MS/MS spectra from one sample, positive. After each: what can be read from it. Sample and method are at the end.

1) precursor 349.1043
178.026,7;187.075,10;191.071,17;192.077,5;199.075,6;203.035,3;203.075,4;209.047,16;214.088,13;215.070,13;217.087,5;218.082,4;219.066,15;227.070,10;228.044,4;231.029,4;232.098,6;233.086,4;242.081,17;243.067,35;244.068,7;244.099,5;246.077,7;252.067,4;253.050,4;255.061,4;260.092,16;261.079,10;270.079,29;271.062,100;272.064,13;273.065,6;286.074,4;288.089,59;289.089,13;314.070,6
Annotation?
Tentative composition C19H18NaO5+. This ion alone may not settle the call. (p = 0.80). It comes off at 191 s.
Fragment ions: 261.079 = C14H13O5+ (loss of C5H5Na); 209.047 = C10H9O5+

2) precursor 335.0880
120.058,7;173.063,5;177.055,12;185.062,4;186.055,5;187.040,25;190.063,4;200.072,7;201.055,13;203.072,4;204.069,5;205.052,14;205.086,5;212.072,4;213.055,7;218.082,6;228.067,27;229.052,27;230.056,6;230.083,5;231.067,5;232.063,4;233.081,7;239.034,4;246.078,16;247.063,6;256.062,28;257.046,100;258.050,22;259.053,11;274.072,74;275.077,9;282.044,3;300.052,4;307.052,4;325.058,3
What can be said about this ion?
Likely metal adduct ion. (p = 0.59). It comes off at 163 s.

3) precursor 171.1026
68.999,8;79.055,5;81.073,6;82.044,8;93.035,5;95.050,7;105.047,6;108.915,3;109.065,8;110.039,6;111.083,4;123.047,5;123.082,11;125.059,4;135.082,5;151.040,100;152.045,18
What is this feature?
Tentative composition C9H15O3+. The call may need more than this one scan. Some main peaks are unassigned, so the spectrum may be mixed. It comes off at 160 s.

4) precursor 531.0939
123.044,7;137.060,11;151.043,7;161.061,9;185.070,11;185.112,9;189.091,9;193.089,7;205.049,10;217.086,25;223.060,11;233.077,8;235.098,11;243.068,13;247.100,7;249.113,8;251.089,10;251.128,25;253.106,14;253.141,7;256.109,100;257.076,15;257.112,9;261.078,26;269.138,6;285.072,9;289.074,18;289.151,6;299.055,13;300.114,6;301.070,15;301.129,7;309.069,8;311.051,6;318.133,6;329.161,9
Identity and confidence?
Formula candidates: C20H23N2O13S+ (score 0.22, explains 100%). It comes off at 184 s.

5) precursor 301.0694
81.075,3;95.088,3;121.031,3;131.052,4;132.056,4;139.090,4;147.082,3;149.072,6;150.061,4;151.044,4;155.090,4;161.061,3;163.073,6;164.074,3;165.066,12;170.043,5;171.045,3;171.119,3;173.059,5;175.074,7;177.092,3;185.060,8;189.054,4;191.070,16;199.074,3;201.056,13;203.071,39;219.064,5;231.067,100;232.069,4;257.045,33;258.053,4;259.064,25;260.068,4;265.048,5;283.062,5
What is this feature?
Ion C14H14NaO6+, likely [M+Na]+ of C14H14O6; structure open. This ion alone may not settle the call. (p = 0.86). It comes off at 187 s.
Fragment ions: 283.062 = C14H12NaO5+ (loss of H2O); 259.064 = C14H11O5+ (loss of H3NaO); 219.064 = C10H12NaO4+ (loss of C4H2O2); 201.056 = C12H9O3+

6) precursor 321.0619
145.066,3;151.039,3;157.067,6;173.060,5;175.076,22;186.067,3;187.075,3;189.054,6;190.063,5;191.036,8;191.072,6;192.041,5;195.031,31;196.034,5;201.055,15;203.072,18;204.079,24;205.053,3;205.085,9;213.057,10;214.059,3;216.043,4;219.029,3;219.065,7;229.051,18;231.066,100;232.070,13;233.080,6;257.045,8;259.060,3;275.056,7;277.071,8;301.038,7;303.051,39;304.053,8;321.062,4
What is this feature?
[M+H]+ of C15H12O8; a weak lead is alternarian acid, COc1cc(O)c(C(=O)O)c(-c2c(C)cc(C(=O)O)oc2=O)c1 or something close to it. (p = 0.50). It comes off at 198 s.
Fragment ions: 321.062 = precursor; 303.051 = C15H11O7+ (loss of H2O); 277.071 = C14H13O6+ (loss of CO2); 275.056 = C14H11O6+ (loss of CH2O2); 257.045 = C14H9O5+ (loss of CH2O2 + H2O); 233.080 = C13H13O4+ (loss of C2O4); 231.066 = C13H11O4+ (loss of C2H2O4); 229.051 = C13H9O4+ (loss of C2H4O4); 219.065 = C12H11O4+; 213.057 = C13H9O3+; 205.085 = C12H13O3+; 203.072 = C12H11O3+; 201.055 = C12H9O3+; 195.031 = C9H7O5+; 191.072 = C11H11O3+; 191.036 = C10H7O4+; 189.054 = C11H9O3+; 175.076 = C11H11O2+; 173.060 = C11H9O2+; 157.067 = C11H9O+

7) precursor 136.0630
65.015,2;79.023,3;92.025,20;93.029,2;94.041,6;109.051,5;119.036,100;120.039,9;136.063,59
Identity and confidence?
The ion is C5H6N5+. A better scan would help confirm this. (p = 0.96). It comes off at 14 s.
Fragment ions: 136.063 = precursor; 119.036 = C5H3N4+ (loss of NH3); 109.051 = C4H5N4+ (loss of HCN); 94.041 = C4H4N3+ (loss of CH2N2); 92.025 = C4H2N3+ (loss of CH4N2)

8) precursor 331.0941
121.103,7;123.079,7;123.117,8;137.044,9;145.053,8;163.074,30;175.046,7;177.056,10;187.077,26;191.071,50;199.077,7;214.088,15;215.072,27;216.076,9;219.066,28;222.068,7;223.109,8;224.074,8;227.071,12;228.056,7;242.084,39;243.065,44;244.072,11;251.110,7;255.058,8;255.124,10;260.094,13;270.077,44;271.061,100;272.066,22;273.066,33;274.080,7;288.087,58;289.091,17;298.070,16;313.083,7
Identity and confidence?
Formula candidates: C16H15N2O6+ (score 0.86, explains 88%). Top candidate: [M+H]+ of C16H14N2O6. If C16H15N2O6+: fragment formulas: 313.083 C16H13N2O5+, 288.087 C15H14NO5+, 271.061 C15H11O5+, 270.077 C15H12NO4+, 260.094 C14H14NO4+, 242.084 C14H12NO3+, 224.074 C14H10NO2+, 219.066 C12H11O4+, 215.072 C13H11O3+, 214.088 C13H12NO2+, 199.077 C13H11O2+, 191.071 C11H11O3+, 187.077 C12H11O2+, 177.056 C10H9O3+, 137.044 C4H9O5+. Precursor loses HNCO to 288.087. It comes off at 190 s.

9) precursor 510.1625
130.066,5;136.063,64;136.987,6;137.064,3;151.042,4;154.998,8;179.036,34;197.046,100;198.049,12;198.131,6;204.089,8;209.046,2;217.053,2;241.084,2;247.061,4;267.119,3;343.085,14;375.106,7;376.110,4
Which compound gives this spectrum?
Formula candidates: C23H28NO12+ (score 0.55, explains 97%); C16H33NO15P+ (score 0.18, explains 97%). Top candidate: [M+NH4]+ of C23H24O12. If C23H28NO12+: fragment formulas: 375.106 C19H19O8+, 343.085 C18H15O7+, 204.089 C8H14NO5+, 198.131 C14H16N+, 197.046 C9H9O5+, 179.036 C9H7O4+. It comes off at 203 s.

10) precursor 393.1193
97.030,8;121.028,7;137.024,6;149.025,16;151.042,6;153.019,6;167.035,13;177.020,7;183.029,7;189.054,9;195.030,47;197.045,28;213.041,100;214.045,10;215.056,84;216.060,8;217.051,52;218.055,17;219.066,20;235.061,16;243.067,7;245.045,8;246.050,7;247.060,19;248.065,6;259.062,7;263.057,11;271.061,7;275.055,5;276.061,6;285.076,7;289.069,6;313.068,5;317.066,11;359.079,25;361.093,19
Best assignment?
Tentative composition C19H21O9+. (p = 0.83). It comes off at 204 s.
Fragment ions: 361.093 = C18H17O8+ (loss of CH4O); 359.079 = C18H15O8+ (loss of CH6O); 317.066 = C16H13O7+ (loss of C3H8O2); 285.076 = C16H13O5+; 275.055 = C14H11O6+; 271.061 = C15H11O5+; 263.057 = C13H11O6+; 259.062 = C14H11O5+; 247.060 = C13H11O5+; 245.045 = C13H9O5+; 243.067 = C14H11O4+; 235.061 = C12H11O5+; 219.066 = C12H11O4+; 217.051 = C12H9O4+; 215.056 = C9H11O6+; 213.041 = C9H9O6+; 197.045 = C9H9O5+; 195.030 = C9H7O5+; 189.054 = C11H9O3+; 183.029 = C8H7O5+; 177.020 = C9H5O4+; 167.035 = C8H7O4+; 153.019 = C7H5O4+; 151.042 = C8H7O3+; 149.025 = C8H5O3+; 137.024 = C7H5O3+; 121.028 = C7H5O2+; 97.030 = C5H5O2+

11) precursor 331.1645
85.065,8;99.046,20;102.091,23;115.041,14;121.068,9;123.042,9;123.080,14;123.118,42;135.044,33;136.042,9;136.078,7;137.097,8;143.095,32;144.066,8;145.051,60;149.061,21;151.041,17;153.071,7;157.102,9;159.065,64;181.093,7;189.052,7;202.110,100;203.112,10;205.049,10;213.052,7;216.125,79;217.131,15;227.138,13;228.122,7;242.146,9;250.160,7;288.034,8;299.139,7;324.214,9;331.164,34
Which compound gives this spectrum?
Small ions: 123.118 C9H15+. It comes off at 174 s.

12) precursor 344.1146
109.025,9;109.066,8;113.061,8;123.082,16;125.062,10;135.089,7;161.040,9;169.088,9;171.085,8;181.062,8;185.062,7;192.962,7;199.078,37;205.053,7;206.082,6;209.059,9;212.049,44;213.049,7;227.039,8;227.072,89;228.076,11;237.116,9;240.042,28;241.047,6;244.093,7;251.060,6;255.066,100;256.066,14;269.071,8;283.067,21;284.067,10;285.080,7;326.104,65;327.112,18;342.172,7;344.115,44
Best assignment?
Precursor loses H2O to 326.104. It comes off at 178 s.

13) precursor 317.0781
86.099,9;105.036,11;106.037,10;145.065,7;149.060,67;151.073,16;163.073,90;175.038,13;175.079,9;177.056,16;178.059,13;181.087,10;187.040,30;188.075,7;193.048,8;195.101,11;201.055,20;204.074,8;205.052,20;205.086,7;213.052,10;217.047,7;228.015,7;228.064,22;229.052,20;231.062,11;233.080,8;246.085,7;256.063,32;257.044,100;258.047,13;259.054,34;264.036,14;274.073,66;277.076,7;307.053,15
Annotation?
Tentative composition C12H17N2O6S+. A better scan would help confirm this. (p = 0.67). It comes off at 163 s.
Fragment ions: 277.076 = C11H17O6S+ (loss of CN2); 264.036 = C12H10NO4S+ (loss of 2 H2O + NH3); 233.080 = C8H13N2O6+ (loss of C4H4S); 213.052 = C8H9N2O5+; 205.052 = C11H9O4+; 201.055 = C4H13N2O5S+; 195.101 = C11H15O3+; 193.048 = C5H9N2O6+; 188.075 = C8H14NO2S+; 181.087 = C10H13O3+; 177.056 = C10H9O3+; 175.038 = C5H7N2O5+; 163.073 = C5H11N2O4+; 151.073 = C4H11N2O4+; 149.060 = C9H9O2+; 145.065 = C10H9O+; 86.099 = C5H12N+

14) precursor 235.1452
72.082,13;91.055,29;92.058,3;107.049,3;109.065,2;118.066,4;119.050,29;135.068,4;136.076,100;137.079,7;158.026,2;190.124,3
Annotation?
Ion C13H19N2O2+, likely [M+H]+ of C13H18N2O2; structure open. (p = 0.70). It comes off at 38 s.
Possible structures for C13H18N2O2 [M+H]+ (probability): 2-amino-3-(4-hydroxyphenyl)-1-pyrrolidin-1-ylpropan-1-one, NC(Cc1ccc(O)cc1)C(=O)N1CCCC1 0.06; CC1(NC(=O)C(N)Cc2ccc(O)cc2)CC1 0.05; other 0.89
Fragment ions: 136.076 = C8H10NO+ (loss of C5H9NO); 119.050 = C8H7O+; 91.055 = C7H7+; 72.082 = C4H10N+

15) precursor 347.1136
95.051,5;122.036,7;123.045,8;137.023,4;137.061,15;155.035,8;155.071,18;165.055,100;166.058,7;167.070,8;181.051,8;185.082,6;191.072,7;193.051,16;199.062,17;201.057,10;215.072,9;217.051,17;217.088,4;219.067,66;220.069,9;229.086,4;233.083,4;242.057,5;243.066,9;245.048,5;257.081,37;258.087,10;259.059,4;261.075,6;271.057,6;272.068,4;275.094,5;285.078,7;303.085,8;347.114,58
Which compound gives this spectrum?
Ion C18H19O7+, likely [M+H]+ of C18H18O7; structure open. (p = 0.82). It comes off at 201 s.
Fragment ions: 347.114 = precursor; 303.085 = C16H15O6+ (loss of C2H4O); 285.078 = C16H13O5+ (loss of C2H6O2); 275.094 = C15H15O5+ (loss of C3H4O2); 261.075 = C14H13O5+ (loss of C4H6O2); 257.081 = C15H13O4+ (loss of C3H6O3); 245.048 = C13H9O5+; 243.066 = C14H11O4+; 233.083 = C13H13O4+; 219.067 = C12H11O4+; 217.088 = C13H13O3+; 217.051 = C12H9O4+; 215.072 = C13H11O3+; 201.057 = C12H9O3+; 199.062 = C9H11O5+; 193.051 = C10H9O4+; 191.072 = C11H11O3+; 185.082 = C9H13O4+; 181.051 = C9H9O4+; 167.070 = C9H11O3+; 165.055 = C9H9O3+; 155.071 = C8H11O3+; 155.035 = C7H7O4+; 137.061 = C8H9O2+; 137.023 = C7H5O3+; 95.051 = C6H7O+

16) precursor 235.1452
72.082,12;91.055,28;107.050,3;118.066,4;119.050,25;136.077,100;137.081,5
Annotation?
Ion C13H19N2O2+, likely [M+H]+ of C13H18N2O2; structure open. (p = 0.71). It comes off at 65 s.
Possible structures for C13H18N2O2 [M+H]+ (probability): 2-amino-3-(4-hydroxyphenyl)-1-pyrrolidin-1-ylpropan-1-one, NC(Cc1ccc(O)cc1)C(=O)N1CCCC1 0.06; CC1(NC(=O)C(N)Cc2ccc(O)cc2)CC1 0.05; other 0.89
Fragment ions: 136.077 = C8H10NO+ (loss of C5H9NO); 119.050 = C8H7O+; 118.066 = C8H8N+; 91.055 = C7H7+; 72.082 = C4H10N+

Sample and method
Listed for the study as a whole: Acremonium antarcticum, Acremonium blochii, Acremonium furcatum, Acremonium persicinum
Mass spectrometer: impact HD
Preparation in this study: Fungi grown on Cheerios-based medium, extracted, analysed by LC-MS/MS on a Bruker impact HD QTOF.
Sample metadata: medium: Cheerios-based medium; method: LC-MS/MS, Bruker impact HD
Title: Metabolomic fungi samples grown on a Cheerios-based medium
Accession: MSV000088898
